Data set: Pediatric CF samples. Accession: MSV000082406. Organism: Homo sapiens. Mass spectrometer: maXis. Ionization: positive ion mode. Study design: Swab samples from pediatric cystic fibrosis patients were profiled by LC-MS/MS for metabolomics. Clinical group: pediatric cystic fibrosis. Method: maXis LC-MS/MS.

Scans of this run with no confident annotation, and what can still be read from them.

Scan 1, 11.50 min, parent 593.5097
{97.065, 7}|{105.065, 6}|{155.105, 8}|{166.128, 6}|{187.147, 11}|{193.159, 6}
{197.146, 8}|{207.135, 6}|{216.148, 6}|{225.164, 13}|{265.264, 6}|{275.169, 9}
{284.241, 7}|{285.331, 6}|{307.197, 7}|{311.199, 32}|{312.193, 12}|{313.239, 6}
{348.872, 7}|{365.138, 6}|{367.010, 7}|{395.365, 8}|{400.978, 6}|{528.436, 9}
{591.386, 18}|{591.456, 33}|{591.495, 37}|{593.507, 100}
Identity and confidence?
Tentative composition C35H70NaO5+. This ion alone may not settle the call.

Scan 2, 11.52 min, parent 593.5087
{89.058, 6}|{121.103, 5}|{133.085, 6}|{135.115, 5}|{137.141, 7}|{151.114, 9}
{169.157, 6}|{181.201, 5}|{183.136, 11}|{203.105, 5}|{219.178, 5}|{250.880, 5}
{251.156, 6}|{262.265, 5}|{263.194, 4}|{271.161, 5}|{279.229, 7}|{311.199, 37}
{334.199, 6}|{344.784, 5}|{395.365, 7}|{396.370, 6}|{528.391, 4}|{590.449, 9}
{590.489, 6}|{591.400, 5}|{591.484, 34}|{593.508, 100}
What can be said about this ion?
Tentative composition C35H70NaO5+. This ion alone may not settle the call.

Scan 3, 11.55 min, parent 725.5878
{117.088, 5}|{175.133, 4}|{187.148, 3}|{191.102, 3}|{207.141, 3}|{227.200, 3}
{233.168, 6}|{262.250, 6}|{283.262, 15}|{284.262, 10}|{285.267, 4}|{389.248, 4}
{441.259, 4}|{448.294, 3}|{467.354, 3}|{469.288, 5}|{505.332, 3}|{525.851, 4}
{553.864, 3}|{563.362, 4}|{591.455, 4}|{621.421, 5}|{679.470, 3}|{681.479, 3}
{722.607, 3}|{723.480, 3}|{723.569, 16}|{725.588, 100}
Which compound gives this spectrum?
Tentative composition C41H82NaO8+. This ion alone may not settle the call.

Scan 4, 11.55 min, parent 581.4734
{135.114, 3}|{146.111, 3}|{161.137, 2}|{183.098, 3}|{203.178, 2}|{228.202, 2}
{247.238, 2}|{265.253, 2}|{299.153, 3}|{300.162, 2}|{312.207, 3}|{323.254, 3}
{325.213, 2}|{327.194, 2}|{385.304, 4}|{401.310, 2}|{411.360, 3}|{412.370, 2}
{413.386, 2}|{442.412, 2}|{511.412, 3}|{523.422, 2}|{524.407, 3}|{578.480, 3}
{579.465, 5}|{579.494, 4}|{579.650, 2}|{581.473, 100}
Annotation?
The ion is C33H66NaO6+. This ion alone may not settle the call.

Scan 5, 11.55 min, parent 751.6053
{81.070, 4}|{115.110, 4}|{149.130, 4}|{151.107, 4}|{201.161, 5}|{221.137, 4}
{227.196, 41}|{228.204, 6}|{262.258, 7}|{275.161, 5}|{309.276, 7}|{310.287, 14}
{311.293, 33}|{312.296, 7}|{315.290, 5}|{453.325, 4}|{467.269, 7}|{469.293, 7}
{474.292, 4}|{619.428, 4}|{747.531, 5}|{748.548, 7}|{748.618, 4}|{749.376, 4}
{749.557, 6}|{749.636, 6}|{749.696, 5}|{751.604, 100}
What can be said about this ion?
Tentative composition C45H83O8+.

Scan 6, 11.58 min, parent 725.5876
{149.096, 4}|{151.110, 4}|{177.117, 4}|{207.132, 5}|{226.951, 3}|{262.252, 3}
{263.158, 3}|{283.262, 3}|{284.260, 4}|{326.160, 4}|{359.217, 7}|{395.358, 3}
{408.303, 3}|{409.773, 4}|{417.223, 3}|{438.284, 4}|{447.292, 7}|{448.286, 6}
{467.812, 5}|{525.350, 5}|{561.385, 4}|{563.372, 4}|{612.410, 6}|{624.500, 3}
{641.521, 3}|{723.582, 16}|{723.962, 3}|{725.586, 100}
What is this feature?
Tentative composition C41H82NaO8+. This ion alone may not settle the call.

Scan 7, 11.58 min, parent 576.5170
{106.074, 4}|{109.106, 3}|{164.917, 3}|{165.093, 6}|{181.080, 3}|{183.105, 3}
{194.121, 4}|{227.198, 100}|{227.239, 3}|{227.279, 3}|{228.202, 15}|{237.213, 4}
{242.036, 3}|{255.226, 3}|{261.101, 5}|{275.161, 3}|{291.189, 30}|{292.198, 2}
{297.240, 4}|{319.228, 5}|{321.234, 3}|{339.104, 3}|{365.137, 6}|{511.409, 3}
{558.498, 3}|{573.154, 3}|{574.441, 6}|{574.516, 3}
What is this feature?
The ion is C33H70NO6+. This scan alone may not settle the call.

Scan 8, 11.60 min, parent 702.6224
{172.132, 2}|{183.211, 3}|{203.171, 2}|{226.947, 4}|{267.157, 3}|{309.277, 100} C20H37O2+
{310.280, 23}|{311.291, 16}|{312.295, 6}|{365.132, 4}|{417.234, 3}|{419.248, 3}
{699.475, 5}|{700.521, 3}
Annotation?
Tentative composition C41H84NO7+.

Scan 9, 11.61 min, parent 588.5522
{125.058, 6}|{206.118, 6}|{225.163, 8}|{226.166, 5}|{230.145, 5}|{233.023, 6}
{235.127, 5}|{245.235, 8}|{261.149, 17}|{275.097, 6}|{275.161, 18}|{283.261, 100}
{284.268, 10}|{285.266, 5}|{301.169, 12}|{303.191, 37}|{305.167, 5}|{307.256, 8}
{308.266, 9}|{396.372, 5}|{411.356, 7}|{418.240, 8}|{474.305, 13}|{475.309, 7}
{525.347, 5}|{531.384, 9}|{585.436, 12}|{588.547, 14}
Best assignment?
Tentative composition C35H74NO5+. This scan alone may not settle the call.

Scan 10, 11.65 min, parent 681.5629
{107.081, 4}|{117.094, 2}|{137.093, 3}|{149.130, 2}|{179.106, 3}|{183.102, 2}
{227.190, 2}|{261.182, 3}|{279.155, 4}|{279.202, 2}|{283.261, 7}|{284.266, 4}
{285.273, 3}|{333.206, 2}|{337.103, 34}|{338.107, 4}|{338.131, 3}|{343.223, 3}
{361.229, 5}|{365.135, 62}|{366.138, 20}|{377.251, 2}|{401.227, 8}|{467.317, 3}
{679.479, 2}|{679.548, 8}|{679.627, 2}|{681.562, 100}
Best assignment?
Tentative composition C41H77O7+. This ion alone may not settle the call.

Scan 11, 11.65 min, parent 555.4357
{79.056, 10}|{95.077, 6}|{107.088, 9}|{109.063, 6}|{135.118, 8}|{141.094, 7}
{142.901, 6}|{148.123, 7}|{151.111, 11} C10H15O+|{159.119, 7}|{161.134, 9}|{173.116, 8} C9H17O3+
{180.148, 6}|{190.019, 6}|{206.078, 5}|{217.076, 9}|{243.134, 100} C11H19N2O4+|{245.221, 6} C13H29N2O2+
{245.909, 6}|{255.235, 8}|{263.235, 11}|{273.176, 6}|{274.146, 7}|{282.315, 6} C19H40N+
{291.304, 7} C21H39+|{301.231, 8}|{518.384, 6}|{555.435, 48} C31H59N2O6+ precursor
Annotation?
Tentative composition C31H59N2O6+. This scan alone may not settle the call.
Possible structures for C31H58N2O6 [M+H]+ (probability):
- CCCCCCCCCCCCCCCC(=O)NC(CCC(=O)NCCCCCC(=O)O)C(=O)OC(C)(C)C, p=15%
- CCCCCCCCCCCCCCCC(=O)NC(CCC(=O)NC(CCCC)C(=O)O)C(=O)OC(C)(C)C, p=12%
- other, p=73%

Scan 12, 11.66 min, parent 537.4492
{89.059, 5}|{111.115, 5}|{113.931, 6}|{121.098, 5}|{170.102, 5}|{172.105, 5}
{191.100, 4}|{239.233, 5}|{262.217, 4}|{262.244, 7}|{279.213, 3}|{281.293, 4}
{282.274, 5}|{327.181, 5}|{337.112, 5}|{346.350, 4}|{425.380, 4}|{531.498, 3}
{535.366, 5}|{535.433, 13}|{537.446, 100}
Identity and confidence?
Tentative composition C31H62NaO5+. This ion alone may not settle the call.

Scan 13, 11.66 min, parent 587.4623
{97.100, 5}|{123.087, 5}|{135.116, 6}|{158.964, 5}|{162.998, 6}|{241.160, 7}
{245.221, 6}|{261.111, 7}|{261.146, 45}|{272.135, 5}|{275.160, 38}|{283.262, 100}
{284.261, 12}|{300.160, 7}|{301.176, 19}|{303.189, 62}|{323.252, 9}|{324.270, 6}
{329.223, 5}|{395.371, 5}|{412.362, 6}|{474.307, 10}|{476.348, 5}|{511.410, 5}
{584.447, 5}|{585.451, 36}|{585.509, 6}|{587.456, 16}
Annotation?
The ion is C37H63O5+. This scan alone may not settle the call.

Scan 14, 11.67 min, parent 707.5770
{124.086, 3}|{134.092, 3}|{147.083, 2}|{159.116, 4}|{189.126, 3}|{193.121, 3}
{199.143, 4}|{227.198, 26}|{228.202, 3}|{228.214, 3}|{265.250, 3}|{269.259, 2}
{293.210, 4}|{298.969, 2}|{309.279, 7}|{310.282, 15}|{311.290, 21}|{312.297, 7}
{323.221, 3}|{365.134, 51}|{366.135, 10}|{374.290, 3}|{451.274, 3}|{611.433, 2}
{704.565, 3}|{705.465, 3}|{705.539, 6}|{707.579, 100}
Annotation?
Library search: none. No confident formula. By mass alone: 159.116 C12H15+, 124.086 C6H10N3+.

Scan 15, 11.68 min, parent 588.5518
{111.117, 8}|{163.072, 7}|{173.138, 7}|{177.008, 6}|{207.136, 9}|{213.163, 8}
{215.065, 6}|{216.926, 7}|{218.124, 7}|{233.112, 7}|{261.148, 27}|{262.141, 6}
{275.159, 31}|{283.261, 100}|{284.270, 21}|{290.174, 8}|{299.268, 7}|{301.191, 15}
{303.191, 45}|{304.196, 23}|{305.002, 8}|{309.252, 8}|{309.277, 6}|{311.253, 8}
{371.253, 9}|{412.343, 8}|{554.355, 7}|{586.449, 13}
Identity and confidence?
Tentative composition C35H74NO5+. This scan alone may not settle the call.

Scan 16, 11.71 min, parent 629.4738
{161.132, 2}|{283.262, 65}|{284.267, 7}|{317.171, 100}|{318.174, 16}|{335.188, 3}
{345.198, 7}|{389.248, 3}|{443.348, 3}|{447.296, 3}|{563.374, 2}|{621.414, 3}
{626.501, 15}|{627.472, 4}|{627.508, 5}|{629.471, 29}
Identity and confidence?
Tentative composition C39H65O6+. This scan alone may not settle the call. Much of the strong signal is not assigned to this ion.

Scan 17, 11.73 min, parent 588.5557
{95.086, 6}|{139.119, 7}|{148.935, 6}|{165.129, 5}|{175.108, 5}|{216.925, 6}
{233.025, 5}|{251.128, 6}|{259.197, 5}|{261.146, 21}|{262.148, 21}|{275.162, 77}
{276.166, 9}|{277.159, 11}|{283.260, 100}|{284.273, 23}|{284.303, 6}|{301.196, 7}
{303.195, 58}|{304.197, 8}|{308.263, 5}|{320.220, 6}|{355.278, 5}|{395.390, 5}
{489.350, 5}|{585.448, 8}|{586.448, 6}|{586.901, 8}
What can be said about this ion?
Tentative composition C35H74NO5+. This scan alone may not settle the call.

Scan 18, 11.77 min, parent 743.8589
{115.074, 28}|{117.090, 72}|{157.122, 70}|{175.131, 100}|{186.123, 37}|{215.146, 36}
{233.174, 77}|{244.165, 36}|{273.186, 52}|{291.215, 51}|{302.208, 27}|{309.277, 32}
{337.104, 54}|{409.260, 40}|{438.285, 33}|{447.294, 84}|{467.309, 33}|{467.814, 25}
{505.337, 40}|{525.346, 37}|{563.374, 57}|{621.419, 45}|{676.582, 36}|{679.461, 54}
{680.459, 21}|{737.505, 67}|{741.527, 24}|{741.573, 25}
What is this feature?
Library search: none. No confident formula. By mass alone: 157.122 C9H17O2+.

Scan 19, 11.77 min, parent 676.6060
{133.088, 2}|{139.077, 2}|{141.088, 2}|{283.263, 100} C18H35O2+|{284.265, 14}|{285.270, 5}
{325.266, 3}|{337.101, 14}|{365.133, 31}|{389.231, 2}|{673.517, 4}|{674.544, 4}
Annotation?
[M+NH4]+ of C39H78O7; probably CCCCCCCCCCCCCCCC(=O)OCCOCCOCCOCCOCCOCCCCCCCCCCCCC or a near isomer.
Possible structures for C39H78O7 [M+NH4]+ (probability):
- CCCCCCCCCCCCCCCC(=O)OCCOCCOCCOCCOCCOCCCCCCCCCCCCC, p=70%
- other, p=30%
